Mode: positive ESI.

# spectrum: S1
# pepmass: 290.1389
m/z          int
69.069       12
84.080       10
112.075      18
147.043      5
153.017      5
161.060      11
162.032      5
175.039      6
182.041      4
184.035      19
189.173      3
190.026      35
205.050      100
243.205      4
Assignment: [M+H]+ of C16H19NO4; a weak lead is COc1cc2c(cc1C=CC(=O)N1CCCCC1)OCO2 or something close to it. Eluted at 2.6 min.
Peak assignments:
- 69.069 C5H9+
- 84.080 C5H10N+
- 112.075 C6H10NO+
- 147.043 C9H7O2+
- 153.017 C7H5O4+
- 161.060 C10H9O2+
- 175.039 C10H7O3+
- 190.026 C10H6O4+•
- 205.050 C11H9O4+
Ranked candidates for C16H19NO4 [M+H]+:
- COc1cc2c(cc1C=CC(=O)N1CCCCC1)OCO2 (0.40)
- COc1cc(C=CC(=O)N2CCCCC2)cc2c1OCO2 (0.04)
- not listed (0.56)

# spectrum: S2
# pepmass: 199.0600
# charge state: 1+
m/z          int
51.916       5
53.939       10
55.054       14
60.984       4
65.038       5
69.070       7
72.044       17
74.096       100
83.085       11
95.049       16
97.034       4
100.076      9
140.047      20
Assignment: Ion formula probably C9H11O5+. The call may need more than this one scan. Much of the strong signal is not assigned to this ion. Eluted at 2.6 min.

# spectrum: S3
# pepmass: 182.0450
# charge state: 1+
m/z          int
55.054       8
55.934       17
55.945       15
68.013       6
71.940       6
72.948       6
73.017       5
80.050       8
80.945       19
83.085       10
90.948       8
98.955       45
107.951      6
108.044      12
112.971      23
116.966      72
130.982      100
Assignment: Ion formula probably C8H8NO4+. This ion alone may not settle the call. Much of the strong signal is not assigned to this ion. Eluted at 2.8 min.

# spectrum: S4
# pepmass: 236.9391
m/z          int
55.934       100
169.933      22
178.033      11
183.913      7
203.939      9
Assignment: Reads as inorganic or metal-containing ion. Eluted at 2.8 min.

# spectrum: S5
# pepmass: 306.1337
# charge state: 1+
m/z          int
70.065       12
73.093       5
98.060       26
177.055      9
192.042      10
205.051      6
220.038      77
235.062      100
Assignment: Ion formula C16H20NO5+; adduct and structure open. Eluted at 2.8 min.

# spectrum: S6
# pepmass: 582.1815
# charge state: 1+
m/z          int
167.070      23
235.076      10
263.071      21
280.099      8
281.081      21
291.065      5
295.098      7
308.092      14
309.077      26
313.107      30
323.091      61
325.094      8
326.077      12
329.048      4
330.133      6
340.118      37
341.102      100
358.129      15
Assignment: Ion formula probably C26H32NO14+. Eluted at 2.9 min.
Peak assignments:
- 167.070 C9H11O3+
- 235.076 C16H11O2+
- 281.081 C17H13O4+
- 291.065 C18H11O4+
- 308.092 C18H14NO4+
- 309.077 C21H11NO2+•
- 313.107 C18H17O5+
- 323.091 C19H15O5+
- 326.077 C18H14O6+•
- 330.133 C18H20NO5+
- 340.118 C19H18NO5+
- 341.102 C19H17O6+
- 358.129 C19H20NO6+

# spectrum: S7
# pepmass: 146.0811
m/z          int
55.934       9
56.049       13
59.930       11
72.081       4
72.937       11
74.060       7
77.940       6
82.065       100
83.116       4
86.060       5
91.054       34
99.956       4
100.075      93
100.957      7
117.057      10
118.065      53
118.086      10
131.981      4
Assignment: Tentatively CN1CC(O)CC1C(=O)O (C6H11NO3, [M+H]+). Class: Carboxylic acids and derivatives. This scan alone may not settle the call. Eluted at 2.9 min.
Peak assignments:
- 56.049 C3H6N+
- 72.081 C4H10N+
- 74.060 C3H8NO+
- 82.065 C5H8N+
- 86.060 C4H8NO+
- 100.075 C5H10NO+
- 118.086 C5H12NO2+
Ranked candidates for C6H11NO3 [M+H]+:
- CN1CC(O)CC1C(=O)O (0.57)
- O=C(O)C1CCC(O)CN1 (0.06)
- (4-hydroxy-1-methylpyrrolidin-2-yl) formate, CN1CC(O)CC1OC=O (0.03)
- not listed (0.34)

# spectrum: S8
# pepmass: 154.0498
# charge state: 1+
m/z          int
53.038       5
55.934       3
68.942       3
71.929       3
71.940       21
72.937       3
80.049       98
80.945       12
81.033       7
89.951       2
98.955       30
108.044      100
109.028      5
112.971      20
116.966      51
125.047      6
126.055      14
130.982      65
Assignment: Ion C7H8NO3+, likely [M+H]+ of C7H7NO3; structure open. Eluted at 3.0 min.
Peak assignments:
- 53.038 C4H5+
- 80.049 C5H6N+
- 81.033 C5H5O+
- 108.044 C6H6NO+
- 109.028 C6H5O2+
- 126.055 C6H8NO2+
Ranked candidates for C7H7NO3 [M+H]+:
- N-(3,4-dihydroxyphenyl)formamide, O=CNc1ccc(O)c(O)c1 (0.18)
- N-(2,3-dihydroxyphenyl)formamide, O=CNc1cccc(O)c1O (0.03)
- not listed (0.79)

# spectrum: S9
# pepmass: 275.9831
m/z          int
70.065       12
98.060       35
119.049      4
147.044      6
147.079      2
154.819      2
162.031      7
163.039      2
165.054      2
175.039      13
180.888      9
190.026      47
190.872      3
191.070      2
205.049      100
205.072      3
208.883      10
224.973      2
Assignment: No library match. No confident formula. Fragments with one fitting formula: 70.065 C4H8N+. Eluted at 3.0 min.

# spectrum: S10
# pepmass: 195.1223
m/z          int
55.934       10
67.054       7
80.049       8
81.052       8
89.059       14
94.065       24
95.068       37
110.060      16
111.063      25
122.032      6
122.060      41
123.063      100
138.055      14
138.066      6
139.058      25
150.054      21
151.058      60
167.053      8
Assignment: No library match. No confident formula. Fragments with one fitting formula: 138.066 C6H8N3O+, 122.060 C7H8NO+, 110.060 C6H8NO+, 94.065 C6H8N+, 89.059 C4H9O2+, 80.049 C5H6N+. Eluted at 3.1 min.

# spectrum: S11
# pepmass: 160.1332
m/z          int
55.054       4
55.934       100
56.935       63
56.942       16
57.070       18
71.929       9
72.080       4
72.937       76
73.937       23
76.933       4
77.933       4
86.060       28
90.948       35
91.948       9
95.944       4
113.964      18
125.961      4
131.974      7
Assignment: Ion formula probably C8H18NO2+. Much of the strong signal is not assigned to this ion. Eluted at 3.3 min.

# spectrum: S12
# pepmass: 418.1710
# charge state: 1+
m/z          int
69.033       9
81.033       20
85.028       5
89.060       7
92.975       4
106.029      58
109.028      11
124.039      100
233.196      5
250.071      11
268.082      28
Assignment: Ion C18H28NO10+, likely [M+H]+ of C18H27NO10; structure open. Eluted at 3.3 min.
Peak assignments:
- 69.033 C4H5O+
- 81.033 C5H5O+
- 85.028 C4H5O2+
- 89.060 C4H9O2+
- 106.029 C6H4NO+
- 109.028 C6H5O2+
- 124.039 C6H6NO2+
Ranked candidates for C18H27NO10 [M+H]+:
- O=C(OCC1OC(OCCOCCOCCO)C(O)C(O)C1O)c1cccnc1 (in silico) (0.18)
- not listed (0.82)

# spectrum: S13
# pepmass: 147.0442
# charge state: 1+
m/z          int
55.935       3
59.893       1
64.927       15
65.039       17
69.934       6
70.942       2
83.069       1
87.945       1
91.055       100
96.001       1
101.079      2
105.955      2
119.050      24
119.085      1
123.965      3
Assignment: Ion formula C9H7O2+; adduct and structure open. This scan alone may not settle the call. Eluted at 3.3 min.
Peak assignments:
- 65.039 C5H5+
- 91.055 C7H7+
- 119.050 C8H7O+

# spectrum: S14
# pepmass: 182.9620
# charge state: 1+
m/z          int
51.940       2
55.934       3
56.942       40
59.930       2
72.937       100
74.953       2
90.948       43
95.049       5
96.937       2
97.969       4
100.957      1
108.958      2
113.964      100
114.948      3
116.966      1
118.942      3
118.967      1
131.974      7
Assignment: Reads as inorganic or metal-containing ion. Eluted at 3.5 min.

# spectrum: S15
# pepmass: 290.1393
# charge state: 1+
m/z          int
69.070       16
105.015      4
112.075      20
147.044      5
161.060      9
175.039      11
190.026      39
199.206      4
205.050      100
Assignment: [M+H]+ of C16H19NO4; a weak lead is COc1cc2c(cc1C=CC(=O)N1CCCCC1)OCO2 or something close to it. Eluted at 3.6 min.
Peak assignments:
- 69.070 C5H9+
- 112.075 C6H10NO+
- 147.044 C9H7O2+
- 161.060 C10H9O2+
- 175.039 C10H7O3+
- 190.026 C10H6O4+•
- 205.050 C11H9O4+
Ranked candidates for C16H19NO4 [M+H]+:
- COc1cc2c(cc1C=CC(=O)N1CCCCC1)OCO2 (0.40)
- COc1cc(C=CC(=O)N2CCCCC2)cc2c1OCO2 (0.04)
- not listed (0.56)

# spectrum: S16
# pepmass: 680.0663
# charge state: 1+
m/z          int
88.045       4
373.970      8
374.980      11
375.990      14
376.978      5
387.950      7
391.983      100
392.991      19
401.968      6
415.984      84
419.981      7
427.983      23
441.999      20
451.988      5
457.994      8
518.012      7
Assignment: Reads as inorganic or metal-containing ion. Eluted at 4.0 min.

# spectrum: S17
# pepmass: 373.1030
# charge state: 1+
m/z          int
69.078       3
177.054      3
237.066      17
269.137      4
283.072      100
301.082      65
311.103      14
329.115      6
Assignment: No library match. Ranked ion formulas (unconfirmed): C13H22N2NaO7S+ (score 0.09, explains 89%). Eluted at 4.0 min.

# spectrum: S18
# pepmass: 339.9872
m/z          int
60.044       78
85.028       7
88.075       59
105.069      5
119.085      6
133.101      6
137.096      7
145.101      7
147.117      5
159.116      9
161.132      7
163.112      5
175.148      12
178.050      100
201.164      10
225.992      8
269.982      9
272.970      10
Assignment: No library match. No confident formula. Fragments with one fitting formula: 137.096 C9H13O+, 133.101 C10H13+, 119.085 C9H11+, 105.069 C8H9+, 88.075 C4H10NO+, 85.028 C4H5O2+, 60.044 C2H6NO+. Eluted at 4.1 min.

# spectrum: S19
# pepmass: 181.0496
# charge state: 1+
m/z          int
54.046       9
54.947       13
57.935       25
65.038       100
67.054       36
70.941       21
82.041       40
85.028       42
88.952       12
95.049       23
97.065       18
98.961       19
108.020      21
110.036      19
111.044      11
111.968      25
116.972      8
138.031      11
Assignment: Tentatively Syringic acid, COc1cc(C(=O)O)cc(OC)c1O (C9H10O5, [M+H-H2O]+). Class: Benzene and substituted derivatives. Eluted at 4.1 min.
Peak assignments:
- 65.038 C5H5+
- 67.054 C5H7+
- 85.028 C4H5O2+
- 95.049 C6H7O+
- 97.065 C6H9O+
- 108.020 C6H4O2+•
- 110.036 C6H6O2+•
- 111.044 C6H7O2+
- 138.031 C7H6O3+•
Ranked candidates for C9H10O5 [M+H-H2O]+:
- Syringic acid, COc1cc(C(=O)O)cc(OC)c1O (0.68)
- 3-Hydroxy-4,5-dimethoxybenzoic acid, COc1cc(C(=O)O)cc(O)c1OC (0.05)
- not listed (0.27)

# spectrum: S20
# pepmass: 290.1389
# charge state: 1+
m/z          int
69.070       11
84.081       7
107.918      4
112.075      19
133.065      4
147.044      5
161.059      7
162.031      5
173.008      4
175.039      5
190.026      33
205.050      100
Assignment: [M+H]+ of C16H19NO4; a weak lead is COc1cc2c(cc1C=CC(=O)N1CCCCC1)OCO2 or something close to it. Eluted at 4.2 min.
Peak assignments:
- 69.070 C5H9+
- 84.081 C5H10N+
- 112.075 C6H10NO+
- 133.065 C9H9O+
- 147.044 C9H7O2+
- 161.059 C10H9O2+
- 175.039 C10H7O3+
- 190.026 C10H6O4+•
- 205.050 C11H9O4+
Ranked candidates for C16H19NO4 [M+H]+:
- COc1cc2c(cc1C=CC(=O)N1CCCCC1)OCO2 (0.40)
- COc1cc(C=CC(=O)N2CCCCC2)cc2c1OCO2 (0.04)
- not listed (0.56)

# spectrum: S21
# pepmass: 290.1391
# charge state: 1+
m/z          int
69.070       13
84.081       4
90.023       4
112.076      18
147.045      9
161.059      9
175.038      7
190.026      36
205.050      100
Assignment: [M+H]+ of C16H19NO4; a weak lead is COc1cc2c(cc1C=CC(=O)N1CCCCC1)OCO2 or something close to it. Eluted at 4.6 min.
Peak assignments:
- 69.070 C5H9+
- 84.081 C5H10N+
- 112.076 C6H10NO+
- 161.059 C10H9O2+
- 175.038 C10H7O3+
- 190.026 C10H6O4+•
- 205.050 C11H9O4+
Ranked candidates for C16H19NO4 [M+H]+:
- COc1cc2c(cc1C=CC(=O)N1CCCCC1)OCO2 (0.40)
- COc1cc(C=CC(=O)N2CCCCC2)cc2c1OCO2 (0.04)
- not listed (0.56)

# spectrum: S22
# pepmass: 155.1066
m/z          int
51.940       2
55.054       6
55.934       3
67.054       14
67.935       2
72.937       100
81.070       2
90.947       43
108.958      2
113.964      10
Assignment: Ion C9H15O2+, likely [M+H]+ of C9H14O2; structure open. Much of the strong signal is not assigned to this ion. Eluted at 4.6 min.

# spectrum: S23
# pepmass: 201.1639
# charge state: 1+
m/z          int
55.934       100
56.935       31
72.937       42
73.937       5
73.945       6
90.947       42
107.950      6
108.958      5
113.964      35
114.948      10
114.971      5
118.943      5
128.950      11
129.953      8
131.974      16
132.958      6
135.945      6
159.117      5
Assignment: Ion formula probably C15H21+. Much of the strong signal is not assigned to this ion. Eluted at 4.9 min.

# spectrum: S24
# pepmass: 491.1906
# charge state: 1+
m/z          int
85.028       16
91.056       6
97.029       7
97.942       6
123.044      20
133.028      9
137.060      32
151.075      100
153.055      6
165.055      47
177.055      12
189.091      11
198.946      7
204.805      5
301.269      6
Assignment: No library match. Ranked ion formulas (unconfirmed): C25H31O10+ (score 0.89, explains 79%). If C25H31O10+: main product ions: 189.091 C12H13O2+, 177.055 C10H9O3+, 165.055 C9H9O3+, 153.055 C8H9O3+, 151.075 C9H11O2+, 137.060 C8H9O2+, 133.028 C8H5O2+, 123.044 C7H7O2+, 97.029 C5H5O2+, 85.028 C4H5O2+. Eluted at 5.0 min.

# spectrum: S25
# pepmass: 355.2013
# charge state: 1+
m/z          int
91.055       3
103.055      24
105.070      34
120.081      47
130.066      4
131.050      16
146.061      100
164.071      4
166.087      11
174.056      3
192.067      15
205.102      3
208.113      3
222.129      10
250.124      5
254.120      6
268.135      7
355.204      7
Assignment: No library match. No confident formula. Fragments with one fitting formula: 105.070 C8H9+, 103.055 C8H7+. Eluted at 5.0 min.

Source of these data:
Sample origin: Piper
Acquired on: Orbitrap ID-X
Preparation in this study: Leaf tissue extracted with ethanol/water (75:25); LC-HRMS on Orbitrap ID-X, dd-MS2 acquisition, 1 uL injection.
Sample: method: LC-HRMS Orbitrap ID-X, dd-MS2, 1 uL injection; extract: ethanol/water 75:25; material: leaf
Title: Piper Plants LC-HRMS Screening
Accession: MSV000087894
